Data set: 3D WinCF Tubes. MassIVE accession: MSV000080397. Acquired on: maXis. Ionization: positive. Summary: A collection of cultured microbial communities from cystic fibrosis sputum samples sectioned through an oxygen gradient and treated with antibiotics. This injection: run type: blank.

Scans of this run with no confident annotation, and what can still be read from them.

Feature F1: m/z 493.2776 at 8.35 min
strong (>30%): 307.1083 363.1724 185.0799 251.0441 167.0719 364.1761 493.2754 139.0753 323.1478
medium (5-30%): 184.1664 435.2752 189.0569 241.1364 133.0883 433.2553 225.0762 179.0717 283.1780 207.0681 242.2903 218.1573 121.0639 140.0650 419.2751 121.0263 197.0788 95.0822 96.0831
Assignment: Losses from the precursor: C2H4O2 to 433.2553, C2H2O3 to 419.2751.

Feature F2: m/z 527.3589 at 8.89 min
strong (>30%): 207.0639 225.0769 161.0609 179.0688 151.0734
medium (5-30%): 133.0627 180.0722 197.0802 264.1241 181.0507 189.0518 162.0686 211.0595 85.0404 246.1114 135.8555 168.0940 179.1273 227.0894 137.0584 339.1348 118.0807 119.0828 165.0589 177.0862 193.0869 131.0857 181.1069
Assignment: Ion formula probably C29H51O8+. Another ion of the same compound would help confirm this.

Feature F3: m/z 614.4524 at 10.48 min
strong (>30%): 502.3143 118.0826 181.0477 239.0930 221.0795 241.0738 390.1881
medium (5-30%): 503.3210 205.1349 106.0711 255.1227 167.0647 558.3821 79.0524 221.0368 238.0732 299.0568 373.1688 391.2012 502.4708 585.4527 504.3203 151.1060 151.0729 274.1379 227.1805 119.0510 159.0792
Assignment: Small ions: 151.1060 C5H15N2O3+.

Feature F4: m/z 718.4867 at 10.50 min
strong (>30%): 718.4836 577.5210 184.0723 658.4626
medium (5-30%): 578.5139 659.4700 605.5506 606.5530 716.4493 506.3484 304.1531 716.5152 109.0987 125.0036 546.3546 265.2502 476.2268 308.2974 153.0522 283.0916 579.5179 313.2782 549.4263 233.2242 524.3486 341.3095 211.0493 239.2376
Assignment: Losses from the precursor: C2H4O2 to 658.4626.

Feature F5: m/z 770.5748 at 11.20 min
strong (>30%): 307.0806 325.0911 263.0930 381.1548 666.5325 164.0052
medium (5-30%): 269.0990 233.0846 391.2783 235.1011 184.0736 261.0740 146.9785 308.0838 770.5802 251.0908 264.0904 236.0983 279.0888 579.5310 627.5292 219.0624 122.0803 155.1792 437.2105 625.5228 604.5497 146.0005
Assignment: Small ions: 155.1792 C11H23+, 122.0803 C4H12NO3+.

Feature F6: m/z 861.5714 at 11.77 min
strong (>30%): 861.5707 [C48H82N2O9P+ (precursor)]
medium (5-30%): 311.1138 320.1493 [C17H22NO5+] 859.6135 801.5468 [C46H78N2O7P+] 309.1046 140.9771 391.1830 236.1783 464.2429 205.0827 [C7H13N2O5+] 858.6227 497.3019 225.0969 408.1709 263.1138 283.1229 352.1071 [C20H19NO3P+] 803.6077 333.1017 538.3849 567.3231 349.1759 448.1947 366.1823 803.5611 351.1077 277.2602
Assignment: Tentatively the lipid PC 40:9;O (C48H78NO9P, [M+NH4]+). (p = 0.57)

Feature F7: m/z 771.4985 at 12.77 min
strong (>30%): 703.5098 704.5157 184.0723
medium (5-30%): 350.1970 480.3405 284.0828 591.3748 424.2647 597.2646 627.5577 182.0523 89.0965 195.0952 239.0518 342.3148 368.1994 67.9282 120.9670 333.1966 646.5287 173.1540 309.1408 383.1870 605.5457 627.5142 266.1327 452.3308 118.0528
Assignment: Small ions: 173.1540 C10H21O2+, 89.0965 C5H13O+.

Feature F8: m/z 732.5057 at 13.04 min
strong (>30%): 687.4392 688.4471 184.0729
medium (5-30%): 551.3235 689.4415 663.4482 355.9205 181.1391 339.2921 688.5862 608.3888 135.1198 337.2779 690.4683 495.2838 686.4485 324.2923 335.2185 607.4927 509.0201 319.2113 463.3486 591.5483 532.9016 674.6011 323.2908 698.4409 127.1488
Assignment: Small ions: 127.1488 C9H19+. Ranked ion formulas (unconfirmed): C42H70NO9+ (score 0.20, explains 72%).

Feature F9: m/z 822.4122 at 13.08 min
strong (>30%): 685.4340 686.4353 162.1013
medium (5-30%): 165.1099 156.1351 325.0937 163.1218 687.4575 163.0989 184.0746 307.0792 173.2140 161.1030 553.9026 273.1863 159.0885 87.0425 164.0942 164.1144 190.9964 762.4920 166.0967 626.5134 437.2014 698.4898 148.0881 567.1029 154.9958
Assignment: Small ions: 87.0425 C4H7O2+.
